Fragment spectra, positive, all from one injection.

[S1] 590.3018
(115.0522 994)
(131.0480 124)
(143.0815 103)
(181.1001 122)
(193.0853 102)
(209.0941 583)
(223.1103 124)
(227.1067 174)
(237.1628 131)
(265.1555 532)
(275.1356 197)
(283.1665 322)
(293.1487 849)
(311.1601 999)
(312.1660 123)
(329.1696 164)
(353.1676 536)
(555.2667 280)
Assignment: Unassigned. Eluted at 7.0 min.

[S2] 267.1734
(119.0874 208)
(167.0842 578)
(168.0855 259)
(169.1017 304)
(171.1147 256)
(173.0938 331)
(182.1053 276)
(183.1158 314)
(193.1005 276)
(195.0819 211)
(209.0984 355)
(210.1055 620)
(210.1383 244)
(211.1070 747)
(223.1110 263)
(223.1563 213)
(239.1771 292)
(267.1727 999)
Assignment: Ion formula probably C19H23O+. Much of the strong signal is not assigned to this ion. Eluted at 7.0 min.

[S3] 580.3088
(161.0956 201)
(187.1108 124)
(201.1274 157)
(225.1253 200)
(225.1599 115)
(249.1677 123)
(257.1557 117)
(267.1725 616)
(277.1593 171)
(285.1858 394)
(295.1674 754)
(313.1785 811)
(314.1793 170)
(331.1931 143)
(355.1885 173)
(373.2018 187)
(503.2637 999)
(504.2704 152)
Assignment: Likely formula C30H42O10 ([M+NH4]+, ion C30H46NO10+). Likely class: Prenol lipids. Estimated probability 0.99. Eluted at 7.0 min.
Fragment ions: 504.2704 C28H40O8+•; 355.1885 C22H27O4+; 313.1785 C20H25O3+; 295.1674 C20H23O2+; 267.1725 C19H23O+; 249.1677 C12H25O5+; 225.1253 C16H17O+; 187.1108 C13H15O+; 161.0956 C11H13O+

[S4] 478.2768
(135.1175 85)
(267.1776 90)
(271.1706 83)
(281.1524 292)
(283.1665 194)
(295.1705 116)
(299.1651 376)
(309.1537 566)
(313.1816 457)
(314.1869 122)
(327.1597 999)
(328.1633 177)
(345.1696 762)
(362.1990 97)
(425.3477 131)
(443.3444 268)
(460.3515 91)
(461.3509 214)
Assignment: The ion is C26H40NO7+. Eluted at 7.1 min.

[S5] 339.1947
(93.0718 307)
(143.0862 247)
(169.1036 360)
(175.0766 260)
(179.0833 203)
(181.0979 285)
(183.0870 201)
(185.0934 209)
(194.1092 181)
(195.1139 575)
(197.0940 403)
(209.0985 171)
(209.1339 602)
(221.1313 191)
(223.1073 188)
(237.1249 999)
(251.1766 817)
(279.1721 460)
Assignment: Ion formula probably C22H27O3+. Eluted at 7.1 min.

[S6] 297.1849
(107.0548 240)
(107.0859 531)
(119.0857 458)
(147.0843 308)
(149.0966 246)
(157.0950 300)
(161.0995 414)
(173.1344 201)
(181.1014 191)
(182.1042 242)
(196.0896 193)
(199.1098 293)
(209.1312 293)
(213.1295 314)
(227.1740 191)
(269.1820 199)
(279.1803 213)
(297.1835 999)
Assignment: Ion formula probably C20H25O2+. Eluted at 7.1 min.

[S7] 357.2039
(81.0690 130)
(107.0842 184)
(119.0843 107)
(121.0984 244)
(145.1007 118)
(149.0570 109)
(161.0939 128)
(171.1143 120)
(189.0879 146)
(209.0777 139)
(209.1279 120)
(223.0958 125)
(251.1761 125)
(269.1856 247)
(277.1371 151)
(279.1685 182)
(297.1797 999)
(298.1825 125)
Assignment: The ion is C22H29O4+. Much of the strong signal is not assigned to this ion. Eluted at 7.1 min.

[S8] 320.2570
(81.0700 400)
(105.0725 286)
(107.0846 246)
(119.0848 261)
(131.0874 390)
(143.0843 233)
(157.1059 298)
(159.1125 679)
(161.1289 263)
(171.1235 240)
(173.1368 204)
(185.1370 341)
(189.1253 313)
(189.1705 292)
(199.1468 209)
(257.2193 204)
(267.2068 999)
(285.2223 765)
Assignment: The ion is C20H34NO2+. Much of the strong signal is not assigned to this ion. Eluted at 7.1 min.

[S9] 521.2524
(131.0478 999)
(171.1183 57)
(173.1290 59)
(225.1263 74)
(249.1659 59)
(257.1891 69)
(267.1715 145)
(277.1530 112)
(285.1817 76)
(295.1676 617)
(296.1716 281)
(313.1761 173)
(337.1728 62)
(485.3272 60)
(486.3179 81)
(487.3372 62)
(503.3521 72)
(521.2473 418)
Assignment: No annotation. Eluted at 7.1 min.

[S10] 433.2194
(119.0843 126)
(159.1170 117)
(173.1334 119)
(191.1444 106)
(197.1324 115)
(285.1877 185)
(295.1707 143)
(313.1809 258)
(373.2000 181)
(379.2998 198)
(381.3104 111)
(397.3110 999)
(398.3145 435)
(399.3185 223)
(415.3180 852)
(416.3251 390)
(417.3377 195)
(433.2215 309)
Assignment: Ion formula probably C24H33O7+. Much of the strong signal is not assigned to this ion. Eluted at 7.1 min.

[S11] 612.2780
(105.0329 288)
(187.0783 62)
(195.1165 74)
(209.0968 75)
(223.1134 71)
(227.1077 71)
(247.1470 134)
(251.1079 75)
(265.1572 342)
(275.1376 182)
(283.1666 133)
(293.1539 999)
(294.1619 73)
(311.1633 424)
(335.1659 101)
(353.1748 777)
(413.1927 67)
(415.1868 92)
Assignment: The ion is C33H42NO10+. Estimated probability 1.00. Eluted at 7.2 min.
Fragment ions: 415.1868 C27H27O4+ (loss of C6H15NO6); 413.1927 C24H29O6+ (loss of C9H13NO4); 353.1748 C25H23NO+•; 335.1659 C25H21N+•; 311.1633 C20H23O3+; 283.1666 C19H23O2+; 265.1572 C19H21O+; 247.1470 C19H19+; 195.1165 C15H15+; 105.0329 C7H5O+

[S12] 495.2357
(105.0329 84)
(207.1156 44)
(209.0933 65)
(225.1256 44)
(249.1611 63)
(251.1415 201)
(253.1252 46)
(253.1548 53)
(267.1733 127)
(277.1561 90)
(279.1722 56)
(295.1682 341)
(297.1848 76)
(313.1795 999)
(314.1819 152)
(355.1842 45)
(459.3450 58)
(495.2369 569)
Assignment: Ion formula probably C29H35O7+. May be an in-source fragment. Eluted at 7.2 min.

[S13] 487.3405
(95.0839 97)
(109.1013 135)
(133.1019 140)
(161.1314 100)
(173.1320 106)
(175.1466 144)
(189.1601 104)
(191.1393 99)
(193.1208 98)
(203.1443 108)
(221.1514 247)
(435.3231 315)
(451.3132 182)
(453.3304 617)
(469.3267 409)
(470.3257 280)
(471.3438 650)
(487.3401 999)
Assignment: The ion is C30H47O5+. A better scan would help confirm this. Eluted at 7.2 min.

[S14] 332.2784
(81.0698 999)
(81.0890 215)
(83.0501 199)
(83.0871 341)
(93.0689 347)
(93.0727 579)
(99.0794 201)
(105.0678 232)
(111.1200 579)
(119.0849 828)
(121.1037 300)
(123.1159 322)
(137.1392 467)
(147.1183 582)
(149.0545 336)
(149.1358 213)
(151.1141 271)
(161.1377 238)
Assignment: Small ions: 123.1159 C9H15+, 119.0849 C9H11+, 93.0689 C7H9+, 81.0698 C6H9+. Eluted at 7.2 min.

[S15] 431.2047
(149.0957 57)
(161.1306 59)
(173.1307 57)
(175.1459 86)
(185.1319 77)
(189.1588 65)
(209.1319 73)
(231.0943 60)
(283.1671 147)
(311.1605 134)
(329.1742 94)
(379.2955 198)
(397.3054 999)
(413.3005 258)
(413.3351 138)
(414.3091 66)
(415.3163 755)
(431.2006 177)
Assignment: Ion formula probably C24H31O7+. May be an in-source fragment. Much of the strong signal is not assigned to this ion. Eluted at 7.2 min.

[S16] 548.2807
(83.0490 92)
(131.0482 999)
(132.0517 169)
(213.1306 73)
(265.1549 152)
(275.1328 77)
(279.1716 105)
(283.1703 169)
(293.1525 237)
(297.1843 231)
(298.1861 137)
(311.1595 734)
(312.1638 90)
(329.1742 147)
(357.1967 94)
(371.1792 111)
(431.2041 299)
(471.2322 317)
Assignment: Ion formula probably C29H42NO9+. A better scan would help confirm this. Eluted at 7.2 min.

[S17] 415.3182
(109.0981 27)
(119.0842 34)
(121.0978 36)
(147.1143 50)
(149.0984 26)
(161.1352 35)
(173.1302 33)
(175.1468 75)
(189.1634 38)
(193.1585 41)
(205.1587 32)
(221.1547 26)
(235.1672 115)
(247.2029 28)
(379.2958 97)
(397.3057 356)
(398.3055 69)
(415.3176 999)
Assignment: The ion is C27H43O3+. A better scan would help confirm this. Estimated probability 0.97. Eluted at 7.2 min.
Fragment ions: 415.3176 precursor; 397.3057 C27H41O2+ (loss of H2O); 379.2958 C27H39O+ (loss of 2 H2O); 247.2029 C17H27O+ (loss of C10H16O2); 235.1672 C15H23O2+ (loss of C12H20O); 189.1634 C14H21+; 175.1468 C13H19+; 119.0842 C9H11+

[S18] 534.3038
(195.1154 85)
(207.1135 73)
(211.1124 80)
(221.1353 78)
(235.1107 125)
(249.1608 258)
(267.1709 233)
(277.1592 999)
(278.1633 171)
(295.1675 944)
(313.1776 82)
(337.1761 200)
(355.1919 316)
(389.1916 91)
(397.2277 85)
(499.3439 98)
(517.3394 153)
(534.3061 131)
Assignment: Ion formula probably C29H44NO8+. Eluted at 7.2 min.

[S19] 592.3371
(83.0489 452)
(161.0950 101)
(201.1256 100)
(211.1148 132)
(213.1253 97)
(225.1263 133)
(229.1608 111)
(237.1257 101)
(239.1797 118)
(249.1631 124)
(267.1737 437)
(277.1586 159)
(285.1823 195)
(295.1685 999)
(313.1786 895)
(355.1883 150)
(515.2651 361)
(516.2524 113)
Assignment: Small ions: 83.0489 C5H7O+. Eluted at 7.2 min.

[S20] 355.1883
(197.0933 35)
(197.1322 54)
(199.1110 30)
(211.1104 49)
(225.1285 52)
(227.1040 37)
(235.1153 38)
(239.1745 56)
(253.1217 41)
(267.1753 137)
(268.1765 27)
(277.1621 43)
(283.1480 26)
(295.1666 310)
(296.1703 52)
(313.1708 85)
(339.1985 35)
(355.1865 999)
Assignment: Ion formula probably C22H27O4+. May be an in-source fragment. Eluted at 7.3 min.

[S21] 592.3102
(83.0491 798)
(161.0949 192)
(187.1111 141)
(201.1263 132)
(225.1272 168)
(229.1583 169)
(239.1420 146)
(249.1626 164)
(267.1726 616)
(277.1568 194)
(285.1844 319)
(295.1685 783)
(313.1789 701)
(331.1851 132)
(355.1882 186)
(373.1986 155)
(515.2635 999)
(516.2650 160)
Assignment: Likely formula C31H42O10 ([M+NH4]+, ion C31H46NO10+). Estimated probability 0.97. Eluted at 7.3 min.
Fragment ions: 373.1986 C22H29O5+; 355.1882 C22H27O4+; 313.1789 C20H25O3+; 295.1685 C20H23O2+; 277.1568 C20H21O+; 267.1726 C19H23O+; 249.1626 C19H21+; 239.1420 C17H19O+; 201.1263 C14H17O+; 187.1111 C13H15O+; 161.0949 C11H13O+; 83.0491 C5H7O+

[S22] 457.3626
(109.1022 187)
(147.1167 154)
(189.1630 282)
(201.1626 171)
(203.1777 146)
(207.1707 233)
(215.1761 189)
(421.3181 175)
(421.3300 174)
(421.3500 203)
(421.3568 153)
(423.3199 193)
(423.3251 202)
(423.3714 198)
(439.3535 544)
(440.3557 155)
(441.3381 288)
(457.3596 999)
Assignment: Not annotated. Eluted at 7.3 min.

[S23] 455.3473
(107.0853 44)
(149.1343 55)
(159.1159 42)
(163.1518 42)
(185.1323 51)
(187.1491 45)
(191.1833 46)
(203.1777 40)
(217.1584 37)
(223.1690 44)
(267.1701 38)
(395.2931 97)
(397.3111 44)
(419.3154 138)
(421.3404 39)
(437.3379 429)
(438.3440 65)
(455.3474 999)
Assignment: Ion formula probably C30H47O3+. May be an in-source fragment. Estimated probability 0.63. Eluted at 7.3 min.
Fragment ions: 455.3474 precursor; 437.3379 C30H45O2+ (loss of H2O); 395.2931 C27H39O2+ (loss of C3H8O); 203.1777 C15H23+; 159.1159 C12H15+; 107.0853 C8H11+

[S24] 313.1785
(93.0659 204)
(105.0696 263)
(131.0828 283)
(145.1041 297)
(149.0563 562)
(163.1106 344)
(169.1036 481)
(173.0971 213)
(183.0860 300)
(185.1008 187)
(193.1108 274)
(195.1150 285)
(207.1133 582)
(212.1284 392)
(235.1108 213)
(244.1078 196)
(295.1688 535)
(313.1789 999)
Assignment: The ion is C20H25O3+. May be an in-source fragment. Much of the strong signal is not assigned to this ion. Eluted at 7.3 min.

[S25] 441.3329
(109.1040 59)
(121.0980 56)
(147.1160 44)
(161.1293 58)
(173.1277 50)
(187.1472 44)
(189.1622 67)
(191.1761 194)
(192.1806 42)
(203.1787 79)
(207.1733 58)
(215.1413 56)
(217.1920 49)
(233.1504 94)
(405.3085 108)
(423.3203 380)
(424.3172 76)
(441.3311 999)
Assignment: Ion formula probably C29H45O3+. This spectrum alone may not be enough to confirm it. Eluted at 7.3 min.

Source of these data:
Source: Euphorbia abdelkuri
Acquired on: maXis
Preparation in this study: Frozen whole plants ground, extracted with ethyl acetate then acetonitrile under sonication, redissolved at 10 mg/ml in methanol/acetonitrile 3:7 with ammonium formate; qTOF maXis II, ESI positive, reverse phase C18.
Sample metadata: extract: ethyl acetate then acetonitrile; setting: botanical garden greenhouse; method: LC-MS/MS reverse phase C18, ESI positive, qTOF maXis II; material: whole plant, pooled specimens
Study: Metabolomic profiles of 43 Euphorbia species
Keywords: Euphorbia, LC-MS
